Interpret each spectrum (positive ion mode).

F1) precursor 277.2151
57.070(54) C4H9+
71.085(28) C5H11+
79.055(50) C6H7+
83.085(25) C6H11+
107.085(46) C8H11+
121.102(24) C9H13+
149.023(100)
151.110(22)
163.148(27) C12H19+
277.214(34) precursor
ID: Composition C18H29O2+; not identified further.

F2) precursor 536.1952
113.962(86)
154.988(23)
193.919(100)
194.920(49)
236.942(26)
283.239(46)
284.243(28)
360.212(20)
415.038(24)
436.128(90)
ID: No confident match or formula.

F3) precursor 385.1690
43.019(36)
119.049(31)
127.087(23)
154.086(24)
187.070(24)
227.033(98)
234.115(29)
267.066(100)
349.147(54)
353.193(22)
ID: Mass differences fit 2 H2O to 349.147. Low-mass fragments fit 127.087 C6H11N2O+, 43.019 C2H3O+.

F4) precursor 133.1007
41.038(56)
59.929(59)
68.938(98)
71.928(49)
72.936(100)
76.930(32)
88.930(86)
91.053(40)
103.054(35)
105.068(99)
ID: Composition C10H13+; not identified further. Some main peaks are unassigned, so the spectrum may be mixed.

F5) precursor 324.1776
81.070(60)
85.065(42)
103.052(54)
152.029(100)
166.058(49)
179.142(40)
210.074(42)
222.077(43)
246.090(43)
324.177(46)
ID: Low-mass fragments fit 81.070 C6H9+.

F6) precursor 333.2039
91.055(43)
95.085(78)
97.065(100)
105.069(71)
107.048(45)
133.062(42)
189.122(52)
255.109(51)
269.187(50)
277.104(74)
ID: Mass differences fit CH2O2 + H2O to 269.187. Low-mass fragments fit 95.085 C7H11+.

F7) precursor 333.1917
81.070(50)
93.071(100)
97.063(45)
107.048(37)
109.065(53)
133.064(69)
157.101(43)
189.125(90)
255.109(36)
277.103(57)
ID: Low-mass fragments fit 157.101 C12H13+, 93.071 C7H9+, 81.070 C6H9+.

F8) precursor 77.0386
46.988(92)
50.015(16)
51.023(100) C4H3+ (C2H2 lost)
ID: Best ion formula, uncertain: C6H5+.

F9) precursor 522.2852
120.966(12)
123.117(8) C9H15+
148.003(30)
225.062(7)
248.097(6)
347.154(22) C16H27O6S+
486.263(100)
487.263(14)
504.268(26)
522.278(18)
ID: Tentatively Taurochenodeoxycholic acid, CC(CCC(=O)NCCS(=O)(=O)O)C1CCC2C3C(O)CC4CC(O)CCC4(C)C3CCC12C or a related isomer (C26H45NO6S, [M+Na]+).

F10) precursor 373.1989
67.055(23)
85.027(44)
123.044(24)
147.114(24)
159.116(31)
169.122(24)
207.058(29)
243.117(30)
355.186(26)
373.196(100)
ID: Low-mass fragments fit 159.116 C12H15+, 67.055 C5H7+.

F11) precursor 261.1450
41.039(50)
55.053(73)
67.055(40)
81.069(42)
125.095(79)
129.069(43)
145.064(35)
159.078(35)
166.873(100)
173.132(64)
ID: Low-mass fragments fit 67.055 C5H7+, 55.053 C4H7+, 41.039 C3H5+.

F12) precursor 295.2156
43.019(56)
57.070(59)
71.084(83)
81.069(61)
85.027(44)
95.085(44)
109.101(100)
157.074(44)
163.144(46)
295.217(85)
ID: Low-mass fragments fit 109.101 C8H13+, 95.085 C7H11+, 81.069 C6H9+, 57.070 C4H9+, 43.019 C2H3O+.

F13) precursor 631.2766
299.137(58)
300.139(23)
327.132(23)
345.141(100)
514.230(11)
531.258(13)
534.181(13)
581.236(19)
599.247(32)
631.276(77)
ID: Mass differences fit CH4O to 599.247.

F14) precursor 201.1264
43.018(36) C2H3O+
67.054(32) C5H7+
67.935(34)
107.048(77) C7H7O+ (C7H10 lost)
115.053(80) C9H7+ (C5H10O lost)
117.069(43) C9H9+ (C5H8O lost)
145.063(33)
156.092(39)
158.071(36)
173.096(100) C12H13O+ (C2H4 lost)
ID: Best ion formula, uncertain: C14H17O+.

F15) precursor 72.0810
40.156(5)
42.034(18) C2H4N+ (C2H6 lost)
44.050(100) C2H6N+ (C2H4 lost)
55.056(2)
55.935(21)
55.958(66)
56.047(9)
57.058(96)
57.397(5)
72.080(35) precursor
ID: Best ion formula, uncertain: C4H10N+.

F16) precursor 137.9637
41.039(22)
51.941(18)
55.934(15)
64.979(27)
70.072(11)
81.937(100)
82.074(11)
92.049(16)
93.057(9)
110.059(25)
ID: Unknown.

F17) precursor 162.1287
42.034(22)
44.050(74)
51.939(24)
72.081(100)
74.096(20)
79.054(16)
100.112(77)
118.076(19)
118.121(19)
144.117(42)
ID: Mass differences fit H2O to 144.117. Low-mass fragments fit 79.054 C6H7+, 74.096 C4H12N+, 44.050 C2H6N+, 42.034 C2H4N+.

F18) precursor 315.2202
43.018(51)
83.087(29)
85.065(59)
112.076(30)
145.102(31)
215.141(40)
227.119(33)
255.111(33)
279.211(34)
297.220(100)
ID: Low-mass fragments fit 112.076 C6H10NO+, 43.018 C2H3O+.

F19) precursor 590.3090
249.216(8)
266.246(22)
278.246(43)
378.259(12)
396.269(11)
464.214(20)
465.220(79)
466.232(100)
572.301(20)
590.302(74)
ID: Mass differences fit H2O to 572.301.

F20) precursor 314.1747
69.070(22) C5H9+
71.051(22)
84.081(29) C5H10N+
112.075(40) C6H10NO+
131.048(27) C9H7O+
169.064(74) C12H9O+
181.086(23) C10H13O3+
215.141(35) C15H19O+ (C4H5NO2 lost)
229.084(100) C14H13O3+ (C5H11N lost)
287.137(20)
ID: Best ion formula, uncertain: C19H24NO3+.

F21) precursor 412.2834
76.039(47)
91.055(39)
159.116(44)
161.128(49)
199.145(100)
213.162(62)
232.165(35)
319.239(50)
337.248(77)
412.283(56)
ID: Best ion formula, uncertain: C26H38NO3+. This scan alone may not settle the call.

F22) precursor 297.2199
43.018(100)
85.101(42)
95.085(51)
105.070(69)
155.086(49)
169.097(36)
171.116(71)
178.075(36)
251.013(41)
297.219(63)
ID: Composition C21H29O+; not identified further.

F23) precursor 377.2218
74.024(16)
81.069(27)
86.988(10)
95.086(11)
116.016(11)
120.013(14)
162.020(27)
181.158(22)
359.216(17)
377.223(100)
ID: Low-mass fragments fit 95.086 C7H11+, 81.069 C6H9+, 74.024 C2H4NO2+.

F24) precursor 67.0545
40.019(47)
41.039(100) C3H5+ (C2H2 lost)
51.940(2)
67.054(37) precursor
ID: Best ion formula, uncertain: C5H7+. This scan alone may not settle the call.

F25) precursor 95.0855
41.040(27)
43.019(8)
44.993(25)
46.988(50)
55.055(99) C4H7+ (C3H4 lost)
62.982(26)
67.055(100) C5H7+ (C2H4 lost)
78.033(9)
78.043(17)
95.085(31) precursor
ID: Best ion formula, uncertain: C7H11+. This spectrum alone may not be enough to confirm it.

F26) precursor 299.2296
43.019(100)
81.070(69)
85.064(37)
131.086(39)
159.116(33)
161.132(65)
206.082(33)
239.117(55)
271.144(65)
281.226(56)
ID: Low-mass fragments fit 81.070 C6H9+, 43.019 C2H3O+.

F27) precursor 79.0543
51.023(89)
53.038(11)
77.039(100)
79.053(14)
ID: Best ion formula, uncertain: C6H7+.

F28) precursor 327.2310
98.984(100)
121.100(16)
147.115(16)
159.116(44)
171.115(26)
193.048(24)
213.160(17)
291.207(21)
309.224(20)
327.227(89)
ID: Unassigned.

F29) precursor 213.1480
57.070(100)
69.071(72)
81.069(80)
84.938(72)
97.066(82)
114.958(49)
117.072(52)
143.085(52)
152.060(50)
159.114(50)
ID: Composition C12H21O3+; not identified further. Some main peaks are unassigned, so the spectrum may be mixed.

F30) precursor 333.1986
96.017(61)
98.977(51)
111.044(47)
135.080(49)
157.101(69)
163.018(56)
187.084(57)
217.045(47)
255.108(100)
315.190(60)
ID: Mass differences fit H2O to 315.190. Low-mass fragments fit 157.101 C12H13+.

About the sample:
Species: Homo sapiens
Acquired on: 6545 Q-TOF LC/MS
Study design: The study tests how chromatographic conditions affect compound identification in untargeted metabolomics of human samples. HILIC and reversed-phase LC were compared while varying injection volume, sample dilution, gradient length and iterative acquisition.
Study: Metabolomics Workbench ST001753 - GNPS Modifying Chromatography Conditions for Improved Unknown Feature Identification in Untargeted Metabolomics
Tags: GNPS
